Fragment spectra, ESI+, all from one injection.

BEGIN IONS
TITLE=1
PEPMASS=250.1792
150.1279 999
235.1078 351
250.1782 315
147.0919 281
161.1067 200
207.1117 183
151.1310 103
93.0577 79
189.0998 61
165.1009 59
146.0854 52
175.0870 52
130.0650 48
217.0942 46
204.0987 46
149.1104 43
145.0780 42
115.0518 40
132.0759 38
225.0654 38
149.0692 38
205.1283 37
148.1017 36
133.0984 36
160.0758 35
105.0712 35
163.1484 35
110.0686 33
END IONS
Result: Ion formula C15H24NO2+; adduct and structure open. tR 214 s.

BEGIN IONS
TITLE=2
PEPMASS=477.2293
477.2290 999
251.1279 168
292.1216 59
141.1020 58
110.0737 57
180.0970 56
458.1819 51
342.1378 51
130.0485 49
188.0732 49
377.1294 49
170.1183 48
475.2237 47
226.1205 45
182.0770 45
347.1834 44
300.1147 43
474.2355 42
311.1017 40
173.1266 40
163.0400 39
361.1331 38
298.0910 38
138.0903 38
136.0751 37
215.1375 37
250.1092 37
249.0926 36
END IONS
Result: Fragments with one fitting formula: 170.1183 C9H16NO2+. tR 195 s.

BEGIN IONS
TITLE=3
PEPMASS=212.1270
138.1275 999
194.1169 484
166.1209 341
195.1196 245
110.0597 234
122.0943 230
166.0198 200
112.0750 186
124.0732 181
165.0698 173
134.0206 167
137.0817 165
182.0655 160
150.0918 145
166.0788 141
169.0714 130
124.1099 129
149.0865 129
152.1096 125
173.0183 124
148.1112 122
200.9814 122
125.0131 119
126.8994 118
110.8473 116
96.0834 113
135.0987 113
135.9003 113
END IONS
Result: Ion formula C11H18NO3+; adduct and structure open. Much of the strong signal is not assigned to this ion. tR 229 s.

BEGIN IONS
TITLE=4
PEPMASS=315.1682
215.1175 999 C13H15N2O+
315.1687 969 C18H23N2O3+ (precursor)
216.1194 180
197.1069 158 C13H13N2+
157.1326 124 C8H17N2O+
183.0900 122
156.0796 95
130.0670 76
313.2098 61
313.1708 57
182.0840 56
267.1856 56
299.1212 53
269.1581 53
111.0526 50
169.0745 49
178.0892 49
129.0728 47
272.0937 47
170.0944 47
171.0921 47 C11H11N2+
231.1523 47
201.1018 46 C12H13N2O+
229.0929 44
253.1306 44
168.0810 42 C12H10N+
136.0859 41
184.0963 41
END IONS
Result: Tentative composition C18H23N2O3+. A better scan would help confirm this. Estimated probability 0.78. tR 197 s.
Chance of each structure for C18H22N2O3 [M+H]+: CN1CCC(c2cn(C(=O)OC(C)(C)C)c3ccccc23)C1=O (10%) | something else (90%)

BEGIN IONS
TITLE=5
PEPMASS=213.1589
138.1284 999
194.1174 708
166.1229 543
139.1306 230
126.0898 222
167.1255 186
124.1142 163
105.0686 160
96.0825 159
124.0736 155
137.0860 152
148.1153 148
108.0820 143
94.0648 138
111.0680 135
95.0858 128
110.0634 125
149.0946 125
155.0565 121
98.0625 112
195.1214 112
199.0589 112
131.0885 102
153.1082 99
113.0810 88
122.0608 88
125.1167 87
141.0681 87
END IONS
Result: Tentative composition C11H21N2O2+. Much of the strong signal is not assigned to this ion. tR 226 s.

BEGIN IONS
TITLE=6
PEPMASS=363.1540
152.0703 999 C8H10NO2+
194.0805 735 C10H12NO3+
256.0974 281 C15H14NO3+
166.0855 177 C9H12NO2+
284.0890 135
263.1404 129
303.1324 127 C16H19N2O4+ (loss of C2H4O2)
298.1009 126
120.0812 121 C8H10N+
195.0862 119
361.1740 116
134.0600 111 C8H8NO+
258.1100 108 C12H18O6+•
308.0877 88
343.1256 84
212.1078 80 C14H14NO+
103.0554 74
173.1278 74 C8H17N2O2+
153.0732 72
168.0641 71
131.0475 70
177.0621 69
219.1489 67 C13H19N2O+
136.0759 67 C8H10NO+
124.0757 66 C7H10NO+
148.0750 66 C9H10NO+
344.1313 65
164.0715 65
END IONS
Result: Likely formula C18H22N2O6 ([M+H]+, ion C18H23N2O6+). Estimated probability 0.75. tR 224 s.

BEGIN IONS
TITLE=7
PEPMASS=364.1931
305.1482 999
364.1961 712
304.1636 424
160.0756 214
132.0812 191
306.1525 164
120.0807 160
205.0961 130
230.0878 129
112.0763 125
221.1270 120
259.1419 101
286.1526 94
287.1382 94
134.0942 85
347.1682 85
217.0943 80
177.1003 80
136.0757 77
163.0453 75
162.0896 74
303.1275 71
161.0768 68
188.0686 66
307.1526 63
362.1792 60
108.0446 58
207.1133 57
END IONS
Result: Reads as metal adduct ion. Estimated probability 0.50. tR 194 s.

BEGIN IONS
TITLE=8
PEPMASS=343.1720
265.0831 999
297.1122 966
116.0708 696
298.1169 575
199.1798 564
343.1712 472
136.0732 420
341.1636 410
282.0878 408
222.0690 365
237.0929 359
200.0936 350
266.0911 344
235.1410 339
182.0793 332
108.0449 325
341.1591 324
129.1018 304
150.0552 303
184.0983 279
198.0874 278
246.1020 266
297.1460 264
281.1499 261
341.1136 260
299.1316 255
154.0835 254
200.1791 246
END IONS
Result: Fragments with one fitting formula: 116.0708 C5H10NO2+, 108.0449 C6H6NO+. tR 185 s.

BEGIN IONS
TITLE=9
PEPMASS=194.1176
138.1277 999 C9H16N+ (loss of C2O2)
108.0804 912 C7H10N+ (loss of C4H6O2)
110.0605 527 C6H8NO+ (loss of C5H8O)
152.1093 447
136.0746 425 C8H10NO+ (loss of C3H6O)
166.1239 402
194.1159 362 C11H16NO2+ (precursor)
137.0842 353 C8H11NO+•
130.0695 326
105.0696 322 C8H9+ (loss of C3H7NO2)
148.1112 317 C10H14N+ (loss of CH2O2)
124.0748 273 C7H10NO+ (loss of C4H6O)
132.0779 256
139.1306 256
123.0792 245
124.1111 227 C8H14N+ (loss of C3H2O2)
116.0614 222 C9H8+•
93.0717 220
111.0641 199
107.0858 191 C8H11+ (loss of C3H5NO2)
121.0836 186
91.0544 184 C7H7+
107.0515 182
109.0671 182
121.1042 182
138.0909 178 C8H12NO+ (loss of C3H4O)
167.1236 178
149.0598 174 C9H9O2+ (loss of C2H7N)
END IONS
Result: Tentative composition C11H16NO2+. Estimated probability 0.83. tR 227 s.

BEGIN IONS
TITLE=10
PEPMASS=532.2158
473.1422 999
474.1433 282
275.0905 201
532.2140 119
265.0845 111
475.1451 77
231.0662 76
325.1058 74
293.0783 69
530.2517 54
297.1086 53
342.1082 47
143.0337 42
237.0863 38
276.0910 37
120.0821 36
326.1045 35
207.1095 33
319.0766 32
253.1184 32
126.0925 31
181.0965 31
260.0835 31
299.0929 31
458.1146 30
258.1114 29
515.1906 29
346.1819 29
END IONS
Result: Mass differences fit C3H9N to 473.1422. tR 200 s.

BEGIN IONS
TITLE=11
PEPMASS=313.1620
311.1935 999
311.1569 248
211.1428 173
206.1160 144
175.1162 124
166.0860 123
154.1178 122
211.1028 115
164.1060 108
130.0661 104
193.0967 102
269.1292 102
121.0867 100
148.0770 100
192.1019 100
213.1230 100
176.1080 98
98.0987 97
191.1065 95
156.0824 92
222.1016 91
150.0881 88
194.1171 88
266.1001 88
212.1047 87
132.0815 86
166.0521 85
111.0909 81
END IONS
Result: Fragments with one fitting formula: 121.0867 C5H13O3+, 111.0909 C6H11N2+. tR 189 s.

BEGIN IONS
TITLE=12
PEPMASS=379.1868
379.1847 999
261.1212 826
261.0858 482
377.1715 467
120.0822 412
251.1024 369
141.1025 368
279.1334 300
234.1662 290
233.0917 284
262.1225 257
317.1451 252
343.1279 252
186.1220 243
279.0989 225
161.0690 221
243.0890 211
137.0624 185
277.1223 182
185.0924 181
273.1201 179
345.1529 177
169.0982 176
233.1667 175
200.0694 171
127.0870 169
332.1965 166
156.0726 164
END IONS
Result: Fragments with one fitting formula: 141.1025 C7H13N2O+, 127.0870 C6H11N2O+. tR 185 s.

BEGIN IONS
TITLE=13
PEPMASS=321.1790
204.1373 999 C13H18NO+
223.1442 791 C12H19N2O2+ (loss of C5H6O2)
222.1482 429 C13H20NO2+ (loss of C4H5NO2)
243.1471 220
164.0711 219 C9H10NO2+
161.1073 216 C10H13N2+
276.2067 209
321.1797 195 C17H25N2O4+ (precursor)
303.1690 181 C17H23N2O3+ (loss of H2O)
205.1377 164
180.0990 156
176.1420 155
136.0750 153 C8H10NO+
224.1472 153
177.1389 147 C11H17N2+
166.0846 142
215.1171 131 C13H15N2O+
150.0568 124
230.1479 117
304.1707 110
123.0918 107 C7H11N2+
248.1498 105
277.2036 103
138.0910 101 C8H12NO+
122.0604 98 C7H8NO+
175.0845 92
305.1860 90
181.0961 88 C9H13N2O2+
END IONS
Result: Likely formula C17H24N2O4 ([M+H]+, ion C17H25N2O4+). A better scan would help confirm this. Estimated probability 0.75. tR 213 s.

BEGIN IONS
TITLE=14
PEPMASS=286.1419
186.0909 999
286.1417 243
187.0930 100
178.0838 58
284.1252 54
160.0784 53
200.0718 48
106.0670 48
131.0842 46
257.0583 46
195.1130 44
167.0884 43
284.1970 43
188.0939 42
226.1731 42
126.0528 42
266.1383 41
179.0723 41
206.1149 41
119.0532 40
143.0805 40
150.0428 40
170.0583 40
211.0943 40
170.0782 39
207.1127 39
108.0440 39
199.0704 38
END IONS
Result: Formula candidates: C17H20NO3+ (score 0.09, explains 23%). tR 200 s.

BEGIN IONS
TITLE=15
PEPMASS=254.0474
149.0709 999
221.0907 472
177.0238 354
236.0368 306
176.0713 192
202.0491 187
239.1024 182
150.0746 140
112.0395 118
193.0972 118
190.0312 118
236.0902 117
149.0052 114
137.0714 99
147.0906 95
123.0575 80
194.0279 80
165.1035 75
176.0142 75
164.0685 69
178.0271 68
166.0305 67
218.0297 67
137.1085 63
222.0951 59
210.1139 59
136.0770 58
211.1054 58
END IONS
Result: Mass differences fit H2O to 236.0368, CH2O2 + H2O to 190.0312. Fragments with one fitting formula: 112.0395 C5H6NO2+. tR 197 s.

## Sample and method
Sample origin: Homo sapiens
Mass spectrometer: maXis
Material: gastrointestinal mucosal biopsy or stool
Method: aqueous extract, maXis
Dataset: Human dataset
Keywords: Human, Gastrointestinal tract
MassIVE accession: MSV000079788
